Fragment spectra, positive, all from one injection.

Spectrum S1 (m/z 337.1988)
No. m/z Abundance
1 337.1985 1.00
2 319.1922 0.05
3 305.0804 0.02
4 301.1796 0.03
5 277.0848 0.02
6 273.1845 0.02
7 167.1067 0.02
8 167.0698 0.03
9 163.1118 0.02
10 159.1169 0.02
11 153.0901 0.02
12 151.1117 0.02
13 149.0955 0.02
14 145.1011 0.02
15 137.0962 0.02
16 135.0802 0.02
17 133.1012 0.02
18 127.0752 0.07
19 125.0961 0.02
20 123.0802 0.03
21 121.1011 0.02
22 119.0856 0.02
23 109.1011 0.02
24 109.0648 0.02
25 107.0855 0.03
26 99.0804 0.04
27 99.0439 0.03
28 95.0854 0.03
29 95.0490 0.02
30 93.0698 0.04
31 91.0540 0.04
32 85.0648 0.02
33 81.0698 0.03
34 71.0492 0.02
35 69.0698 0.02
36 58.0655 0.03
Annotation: Ion C19H29O5+, likely [M+H]+ of C19H28O5; structure open. Estimated probability 0.74. tR 282 s.
Fragment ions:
- 69.0698 C5H9+
- 71.0492 C4H7O+
- 81.0698 C6H9+
- 85.0648 C5H9O+
- 91.0540 C7H7+
- 93.0698 C7H9+
- 95.0490 C6H7O+
- 95.0854 C7H11+
- 99.0439 C5H7O2+
- 99.0804 C6H11O+
- 107.0855 C8H11+
- 109.0648 C7H9O+
- 109.1011 C8H13+
- 119.0856 C9H11+
- 121.1011 C9H13+
- 123.0802 C8H11O+
- 125.0961 C8H13O+
- 127.0752 C7H11O2+
- 133.1012 C10H13+
- 135.0802 C9H11O+
- 137.0962 C9H13O+
- 145.1011 C11H13+
- 149.0955 C10H13O+
- 151.1117 C10H15O+
- 153.0901 C9H13O2+
- 159.1169 C12H15+
- 163.1118 C11H15O+
- 167.0698 C9H11O3+
- 167.1067 C10H15O2+
- 273.1845 C18H25O2+ (CH2O2 + H2O lost)
- 301.1796 C19H25O3+ (2 H2O lost)
- 337.1985 C19H29O5+ precursor

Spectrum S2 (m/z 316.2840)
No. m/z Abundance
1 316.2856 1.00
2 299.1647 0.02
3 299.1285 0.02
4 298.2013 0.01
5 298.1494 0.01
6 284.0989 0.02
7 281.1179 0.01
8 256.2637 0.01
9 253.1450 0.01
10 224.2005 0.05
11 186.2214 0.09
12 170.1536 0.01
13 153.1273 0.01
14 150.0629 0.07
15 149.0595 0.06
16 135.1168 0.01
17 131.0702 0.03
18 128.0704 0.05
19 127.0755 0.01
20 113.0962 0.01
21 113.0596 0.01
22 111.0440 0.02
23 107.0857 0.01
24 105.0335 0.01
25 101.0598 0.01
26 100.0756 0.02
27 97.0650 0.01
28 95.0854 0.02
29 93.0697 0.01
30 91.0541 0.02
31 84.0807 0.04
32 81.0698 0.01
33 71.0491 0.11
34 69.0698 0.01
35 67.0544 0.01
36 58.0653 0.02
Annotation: Best ion formula, uncertain: C18H38NO3+. Estimated probability 0.72. tR 278 s.
Fragment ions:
- 58.0653 C3H8N+
- 67.0544 C5H7+
- 69.0698 C5H9+
- 71.0491 C4H7O+
- 81.0698 C6H9+
- 84.0807 C5H10N+
- 91.0541 C7H7+
- 93.0697 C7H9+
- 95.0854 C7H11+
- 97.0650 C6H9O+
- 100.0756 C5H10NO+
- 101.0598 C5H9O2+
- 107.0857 C8H11+
- 111.0440 C6H7O2+
- 113.0596 C6H9O2+
- 113.0962 C7H13O+
- 127.0755 C7H11O2+
- 128.0704 C6H10NO2+
- 131.0702 C6H11O3+
- 135.1168 C10H15+
- 153.1273 C10H17O+
- 170.1536 C10H20NO+
- 186.2214 C12H28N+
- 256.2637 C16H34NO+ (C2H4O2 lost)
- 316.2856 C18H38NO3+ precursor

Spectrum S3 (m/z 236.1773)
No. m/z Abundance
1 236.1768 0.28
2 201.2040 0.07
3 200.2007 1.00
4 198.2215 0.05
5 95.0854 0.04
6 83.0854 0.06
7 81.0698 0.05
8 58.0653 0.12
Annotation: Losses from the precursor: HCl to 200.2007. Small ions: 83.0854 C6H11+, 81.0698 C6H9+, 58.0653 C3H8N+. tR 281 s.

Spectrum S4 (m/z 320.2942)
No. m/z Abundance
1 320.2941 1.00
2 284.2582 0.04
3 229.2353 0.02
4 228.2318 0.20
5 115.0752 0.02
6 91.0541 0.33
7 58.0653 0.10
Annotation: Ion C21H38NO+, likely [M]+ of C21H38NO; structure open. Class: Benzene and substituted derivatives. Estimated probability 0.94. tR 279 s.
Ranked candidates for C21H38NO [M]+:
- 0.30 benzyl-(12-hydroxydodecyl)-dimethylazanium, C[N+](C)(CCCCCCCCCCCCO)Cc1ccccc1
- 0.12 benzyl-(2-hydroxydodecyl)-dimethylazanium, CCCCCCCCCCC(O)C[N+](C)(C)Cc1ccccc1
- 0.10 benzyl-(11-hydroxydodecyl)-dimethylazanium, CC(O)CCCCCCCCCC[N+](C)(C)Cc1ccccc1
- 0.48 something else
Fragment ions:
- 58.0653 C3H8N+
- 91.0541 C7H7+
- 228.2318 C14H30NO+ (C7H8 lost)
- 320.2941 C21H38NO+ precursor

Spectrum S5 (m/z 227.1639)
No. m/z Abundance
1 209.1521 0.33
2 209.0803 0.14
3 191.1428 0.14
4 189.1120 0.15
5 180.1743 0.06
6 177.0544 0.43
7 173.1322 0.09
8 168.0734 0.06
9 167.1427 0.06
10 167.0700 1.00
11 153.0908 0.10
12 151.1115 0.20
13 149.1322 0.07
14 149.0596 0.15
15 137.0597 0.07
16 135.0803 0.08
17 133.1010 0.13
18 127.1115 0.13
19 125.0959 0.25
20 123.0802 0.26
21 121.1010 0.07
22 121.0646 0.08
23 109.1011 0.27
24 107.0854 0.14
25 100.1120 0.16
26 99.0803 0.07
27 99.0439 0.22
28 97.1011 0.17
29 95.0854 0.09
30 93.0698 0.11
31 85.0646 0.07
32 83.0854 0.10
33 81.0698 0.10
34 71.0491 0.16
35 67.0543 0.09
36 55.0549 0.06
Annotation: Ion C13H23O3+, likely [M+H]+ of C13H22O3; structure open. tR 278 s.

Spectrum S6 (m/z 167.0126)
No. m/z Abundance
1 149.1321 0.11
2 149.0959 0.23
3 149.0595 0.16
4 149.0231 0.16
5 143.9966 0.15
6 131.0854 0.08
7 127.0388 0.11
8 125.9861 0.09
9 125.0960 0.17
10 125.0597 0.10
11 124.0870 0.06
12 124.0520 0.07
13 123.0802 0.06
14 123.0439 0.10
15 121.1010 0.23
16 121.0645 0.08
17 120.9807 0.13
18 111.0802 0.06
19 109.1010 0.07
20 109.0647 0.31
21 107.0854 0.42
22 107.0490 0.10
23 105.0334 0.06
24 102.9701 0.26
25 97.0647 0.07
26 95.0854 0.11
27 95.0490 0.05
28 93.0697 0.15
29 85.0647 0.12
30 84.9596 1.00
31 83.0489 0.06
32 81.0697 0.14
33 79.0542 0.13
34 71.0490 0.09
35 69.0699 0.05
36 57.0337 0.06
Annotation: Likely inorganic or metal-containing ion. A better scan would help confirm this. Estimated probability 0.78. tR 279 s.

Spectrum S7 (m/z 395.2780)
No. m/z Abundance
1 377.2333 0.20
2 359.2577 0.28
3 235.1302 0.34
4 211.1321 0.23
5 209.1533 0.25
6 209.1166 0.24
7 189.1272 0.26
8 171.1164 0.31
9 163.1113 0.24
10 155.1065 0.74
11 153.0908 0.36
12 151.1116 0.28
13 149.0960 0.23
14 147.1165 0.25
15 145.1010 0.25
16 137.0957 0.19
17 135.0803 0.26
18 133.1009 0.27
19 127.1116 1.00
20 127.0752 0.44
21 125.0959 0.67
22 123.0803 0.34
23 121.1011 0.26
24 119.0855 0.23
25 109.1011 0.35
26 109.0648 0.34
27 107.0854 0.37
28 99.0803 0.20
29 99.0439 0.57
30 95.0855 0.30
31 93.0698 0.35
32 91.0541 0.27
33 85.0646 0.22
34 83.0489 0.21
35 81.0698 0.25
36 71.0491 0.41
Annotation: Ion C23H39O5+, likely [M+H]+ of C23H38O5; structure open. Estimated probability 0.88. tR 280 s.
Fragment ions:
- 71.0491 C4H7O+
- 81.0698 C6H9+
- 83.0489 C5H7O+
- 85.0646 C5H9O+
- 91.0541 C7H7+
- 93.0698 C7H9+
- 95.0855 C7H11+
- 99.0439 C5H7O2+
- 99.0803 C6H11O+
- 107.0854 C8H11+
- 109.0648 C7H9O+
- 109.1011 C8H13+
- 119.0855 C9H11+
- 121.1011 C9H13+
- 123.0803 C8H11O+
- 125.0959 C8H13O+
- 127.0752 C7H11O2+
- 127.1116 C8H15O+
- 133.1009 C10H13+
- 135.0803 C9H11O+
- 137.0957 C9H13O+
- 145.1010 C11H13+
- 147.1165 C11H15+
- 149.0960 C10H13O+
- 151.1116 C10H15O+
- 153.0908 C9H13O2+
- 155.1065 C9H15O2+
- 163.1113 C11H15O+
- 171.1164 C13H15+
- 189.1272 C13H17O+
- 209.1166 C12H17O3+
- 209.1533 C13H21O2+
- 211.1321 C12H19O3+
- 359.2577 C23H35O3+ (2 H2O lost)

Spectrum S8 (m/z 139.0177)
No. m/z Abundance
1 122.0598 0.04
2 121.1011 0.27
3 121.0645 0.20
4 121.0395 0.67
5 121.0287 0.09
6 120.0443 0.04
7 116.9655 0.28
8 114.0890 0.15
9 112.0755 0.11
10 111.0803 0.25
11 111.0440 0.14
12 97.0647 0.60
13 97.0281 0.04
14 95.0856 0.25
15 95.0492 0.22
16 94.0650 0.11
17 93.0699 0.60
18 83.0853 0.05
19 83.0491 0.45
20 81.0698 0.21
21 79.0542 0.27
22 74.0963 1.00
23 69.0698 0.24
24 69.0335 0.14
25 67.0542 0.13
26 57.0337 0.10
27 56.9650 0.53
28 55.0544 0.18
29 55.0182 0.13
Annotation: Small ions: 57.0337 C3H5O+, 55.0544 C4H7+. tR 277 s.

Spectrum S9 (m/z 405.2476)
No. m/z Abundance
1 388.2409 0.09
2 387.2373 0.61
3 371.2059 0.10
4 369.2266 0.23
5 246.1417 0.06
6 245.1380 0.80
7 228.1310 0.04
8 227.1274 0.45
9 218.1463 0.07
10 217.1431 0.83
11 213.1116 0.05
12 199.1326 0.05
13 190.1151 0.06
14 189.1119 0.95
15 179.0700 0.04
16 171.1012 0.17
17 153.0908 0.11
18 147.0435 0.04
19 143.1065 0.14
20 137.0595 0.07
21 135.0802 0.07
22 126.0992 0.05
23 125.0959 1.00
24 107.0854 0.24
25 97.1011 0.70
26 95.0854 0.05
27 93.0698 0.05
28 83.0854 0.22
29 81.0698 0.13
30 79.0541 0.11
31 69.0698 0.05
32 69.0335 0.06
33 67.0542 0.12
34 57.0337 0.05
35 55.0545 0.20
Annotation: Best ion formula, uncertain: C20H37O8+. tR 276 s.
Fragment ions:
- 55.0545 C4H7+
- 57.0337 C3H5O+
- 67.0542 C5H7+
- 69.0335 C4H5O+
- 69.0698 C5H9+
- 79.0541 C6H7+
- 81.0698 C6H9+
- 83.0854 C6H11+
- 93.0698 C7H9+
- 95.0854 C7H11+
- 97.1011 C7H13+
- 107.0854 C8H11+
- 125.0959 C8H13O+
- 135.0802 C9H11O+
- 137.0595 C8H9O2+
- 143.1065 C8H15O2+
- 147.0435 C9H7O2+
- 153.0908 C9H13O2+
- 171.1012 C9H15O3+
- 179.0700 C10H11O3+
- 189.1119 C9H17O4+
- 199.1326 C11H19O3+
- 213.1116 C11H17O4+
- 217.1431 C11H21O4+
- 227.1274 C12H19O4+
- 245.1380 C12H21O5+
- 369.2266 C20H33O6+ (2 H2O lost)
- 371.2059 C19H31O7+ (CH6O lost)
- 387.2373 C20H35O7+ (H2O lost)

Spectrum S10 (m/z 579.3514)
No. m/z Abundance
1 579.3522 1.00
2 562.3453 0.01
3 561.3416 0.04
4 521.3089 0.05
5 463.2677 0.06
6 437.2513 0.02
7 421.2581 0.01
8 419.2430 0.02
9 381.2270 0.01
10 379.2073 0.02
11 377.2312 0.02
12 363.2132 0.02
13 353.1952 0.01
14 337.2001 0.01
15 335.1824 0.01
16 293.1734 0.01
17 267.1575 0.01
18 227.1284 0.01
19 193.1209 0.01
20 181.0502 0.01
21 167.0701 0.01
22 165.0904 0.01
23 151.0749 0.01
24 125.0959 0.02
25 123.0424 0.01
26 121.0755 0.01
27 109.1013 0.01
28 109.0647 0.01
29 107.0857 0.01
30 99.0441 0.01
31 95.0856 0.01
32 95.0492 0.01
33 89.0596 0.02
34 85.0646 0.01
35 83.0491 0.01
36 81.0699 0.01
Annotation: Losses from the precursor: H2O to 561.3416. Small ions: 125.0959 C8H13O+, 121.0755 C7H9N2+, 109.1013 C8H13+, 109.0647 C7H9O+, 107.0857 C8H11+, 99.0441 C5H7O2+, 95.0856 C7H11+, 95.0492 C6H7O+, 89.0596 C4H9O2+, 85.0646 C5H9O+, 83.0491 C5H7O+, 81.0699 C6H9+. Often a marker: 89.0596 (polyethylene glycol unit); isomers are possible. Tentative formulas, best first: C31H48N4NaO5+ 0.13. tR 282 s.

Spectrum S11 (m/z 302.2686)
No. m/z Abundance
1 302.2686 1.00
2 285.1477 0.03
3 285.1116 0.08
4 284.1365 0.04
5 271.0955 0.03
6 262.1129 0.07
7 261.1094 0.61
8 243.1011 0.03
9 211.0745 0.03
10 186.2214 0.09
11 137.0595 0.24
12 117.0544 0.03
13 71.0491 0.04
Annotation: Best ion formula, uncertain: C17H36NO3+. This spectrum alone may not be enough to confirm it. tR 276 s.

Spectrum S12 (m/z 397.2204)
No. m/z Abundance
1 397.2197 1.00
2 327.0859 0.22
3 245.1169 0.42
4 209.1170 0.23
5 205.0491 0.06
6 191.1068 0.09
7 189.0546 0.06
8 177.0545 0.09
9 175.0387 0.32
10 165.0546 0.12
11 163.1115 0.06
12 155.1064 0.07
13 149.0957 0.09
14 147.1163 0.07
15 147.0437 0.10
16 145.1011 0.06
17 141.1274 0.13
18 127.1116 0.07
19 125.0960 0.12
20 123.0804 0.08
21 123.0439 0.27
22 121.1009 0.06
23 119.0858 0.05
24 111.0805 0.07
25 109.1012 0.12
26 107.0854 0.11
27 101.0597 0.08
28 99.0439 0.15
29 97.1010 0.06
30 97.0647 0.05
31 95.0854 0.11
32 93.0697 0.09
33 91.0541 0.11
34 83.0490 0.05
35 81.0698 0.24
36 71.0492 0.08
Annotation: Best ion formula, uncertain: C21H33O7+. This ion alone may not settle the call. Estimated probability 0.55. tR 281 s.
Fragment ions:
- 71.0492 C4H7O+
- 81.0698 C6H9+
- 83.0490 C5H7O+
- 91.0541 C7H7+
- 93.0697 C7H9+
- 95.0854 C7H11+
- 97.0647 C6H9O+
- 97.1010 C7H13+
- 99.0439 C5H7O2+
- 101.0597 C5H9O2+
- 107.0854 C8H11+
- 109.1012 C8H13+
- 111.0805 C7H11O+
- 119.0858 C9H11+
- 121.1009 C9H13+
- 123.0439 C7H7O2+
- 123.0804 C8H11O+
- 125.0960 C8H13O+
- 127.1116 C8H15O+
- 141.1274 C9H17O+
- 145.1011 C11H13+
- 147.0437 C9H7O2+
- 147.1163 C11H15+
- 149.0957 C10H13O+
- 155.1064 C9H15O2+
- 163.1115 C11H15O+
- 165.0546 C9H9O3+
- 175.0387 C10H7O3+
- 177.0545 C10H9O3+
- 189.0546 C11H9O3+
- 191.1068 C12H15O2+
- 205.0491 C11H9O4+
- 209.1170 C12H17O3+
- 397.2197 C21H33O7+ precursor

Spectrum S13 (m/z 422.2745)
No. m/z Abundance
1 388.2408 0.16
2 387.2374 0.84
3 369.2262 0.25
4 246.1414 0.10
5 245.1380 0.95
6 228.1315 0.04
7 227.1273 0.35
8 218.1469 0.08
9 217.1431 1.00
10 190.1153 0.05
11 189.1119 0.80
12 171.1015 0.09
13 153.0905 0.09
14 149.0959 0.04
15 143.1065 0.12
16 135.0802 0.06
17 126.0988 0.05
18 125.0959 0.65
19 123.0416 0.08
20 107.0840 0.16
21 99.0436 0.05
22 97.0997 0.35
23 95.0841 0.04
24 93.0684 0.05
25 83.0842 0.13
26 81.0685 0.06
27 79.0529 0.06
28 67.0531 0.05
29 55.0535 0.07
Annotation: Best ion formula, uncertain: C20H40NO8+. tR 276 s.
Fragment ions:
- 55.0535 C4H7+
- 99.0436 C5H7O2+
- 125.0959 C8H13O+
- 135.0802 C9H11O+
- 143.1065 C8H15O2+
- 149.0959 C10H13O+
- 153.0905 C9H13O2+
- 171.1015 C9H15O3+
- 189.1119 C9H17O4+
- 217.1431 C11H21O4+
- 227.1273 C12H19O4+
- 245.1380 C12H21O5+
- 369.2262 C20H33O6+ (2 H2O + NH3 lost)
- 387.2374 C20H35O7+ (H2O + NH3 lost)

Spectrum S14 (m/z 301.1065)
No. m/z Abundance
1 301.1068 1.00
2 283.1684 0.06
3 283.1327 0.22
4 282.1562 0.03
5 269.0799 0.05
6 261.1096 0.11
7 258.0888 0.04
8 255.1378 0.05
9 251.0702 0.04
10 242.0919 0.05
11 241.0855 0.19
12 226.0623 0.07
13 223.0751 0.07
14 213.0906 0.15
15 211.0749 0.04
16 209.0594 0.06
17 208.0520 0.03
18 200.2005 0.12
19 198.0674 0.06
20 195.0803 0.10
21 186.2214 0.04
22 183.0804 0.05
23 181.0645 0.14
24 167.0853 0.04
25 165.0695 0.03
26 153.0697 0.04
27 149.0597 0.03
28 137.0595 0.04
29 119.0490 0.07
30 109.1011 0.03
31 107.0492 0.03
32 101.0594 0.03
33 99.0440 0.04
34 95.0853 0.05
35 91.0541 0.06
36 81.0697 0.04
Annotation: Ion C17H17O5+, likely [M+H]+ of C17H16O5; structure open. Estimated probability 0.84. tR 279 s.
Ranked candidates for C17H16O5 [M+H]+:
- 0.10 COc1cc(C=Cc2cc(C=O)c(O)c(OC)c2)ccc1O
- 0.90 something else
Fragment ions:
- 81.0697 C6H9+
- 91.0541 C7H7+
- 95.0853 C7H11+
- 99.0440 C5H7O2+
- 101.0594 C5H9O2+
- 107.0492 C7H7O+
- 119.0490 C8H7O+
- 137.0595 C8H9O2+
- 149.0597 C9H9O2+
- 153.0697 C12H9+
- 165.0695 C13H9+
- 167.0853 C13H11+
- 181.0645 C13H9O+
- 183.0804 C13H11O+
- 195.0803 C14H11O+
- 198.0674 C13H10O2+•
- 208.0520 C14H8O2+•
- 209.0594 C14H9O2+ (C3H8O3 lost)
- 211.0749 C14H11O2+ (C3H6O3 lost)
- 213.0906 C14H13O2+ (C3H4O3 lost)
- 223.0751 C15H11O2+ (C2H6O3 lost)
- 226.0623 C14H10O3+•
- 241.0855 C15H13O3+ (C2H4O2 lost)
- 251.0702 C16H11O3+ (CH6O2 lost)
- 258.0888 C15H14O4+•
- 269.0799 C16H13O4+ (CH4O lost)
- 301.1068 C17H17O5+ precursor

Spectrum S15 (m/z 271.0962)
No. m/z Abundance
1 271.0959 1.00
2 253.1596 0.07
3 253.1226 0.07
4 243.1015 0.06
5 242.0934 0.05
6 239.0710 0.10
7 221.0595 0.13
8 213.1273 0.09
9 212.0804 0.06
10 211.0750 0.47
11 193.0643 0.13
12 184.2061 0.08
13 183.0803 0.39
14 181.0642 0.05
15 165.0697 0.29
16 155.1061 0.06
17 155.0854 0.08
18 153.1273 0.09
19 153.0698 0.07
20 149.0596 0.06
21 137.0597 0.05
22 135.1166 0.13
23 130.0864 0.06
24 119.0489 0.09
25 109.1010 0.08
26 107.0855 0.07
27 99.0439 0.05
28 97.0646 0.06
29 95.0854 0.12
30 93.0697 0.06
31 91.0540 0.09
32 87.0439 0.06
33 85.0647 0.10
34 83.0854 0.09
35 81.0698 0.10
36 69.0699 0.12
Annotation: Ion C16H15O4+, likely [M+H]+ of C16H14O4; structure open. Estimated probability 0.78. tR 280 s.
Ranked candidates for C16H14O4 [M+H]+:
- 0.06 COc1cc(C=Cc2ccc(O)c(C=O)c2)ccc1O
- 0.05 COc1cc(C=Cc2ccc(O)cc2)cc(C=O)c1O (in silico)
- 0.89 something else
Fragment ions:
- 69.0699 C5H9+
- 81.0698 C6H9+
- 85.0647 C5H9O+
- 87.0439 C4H7O2+
- 91.0540 C7H7+
- 93.0697 C7H9+
- 97.0646 C6H9O+
- 99.0439 C5H7O2+
- 107.0855 C8H11+
- 119.0489 C8H7O+
- 137.0597 C8H9O2+
- 149.0596 C9H9O2+
- 153.0698 C12H9+
- 155.0854 C12H11+
- 165.0697 C13H9+
- 181.0642 C13H9O+ (C3H6O3 lost)
- 183.0803 C13H11O+ (C3H4O3 lost)
- 193.0643 C14H9O+ (C2H6O3 lost)
- 211.0750 C14H11O2+ (C2H4O2 lost)
- 221.0595 C15H9O2+ (CH6O2 lost)
- 239.0710 C15H11O3+ (CH4O lost)
- 242.0934 C15H14O3+•
- 243.1015 C15H15O3+ (CO lost)
- 271.0959 C16H15O4+ precursor

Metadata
Source given for the study: built environment
Instrument: Q Exactive
Study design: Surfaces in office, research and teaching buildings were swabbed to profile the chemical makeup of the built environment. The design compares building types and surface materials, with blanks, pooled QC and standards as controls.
Setting: office building
Material: metal surface swab
Surface location: water_fountain
Method: C18 positive ESI Q Exactive Plus
Extract: 50% ethanol
Project: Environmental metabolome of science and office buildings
Tags: built environment
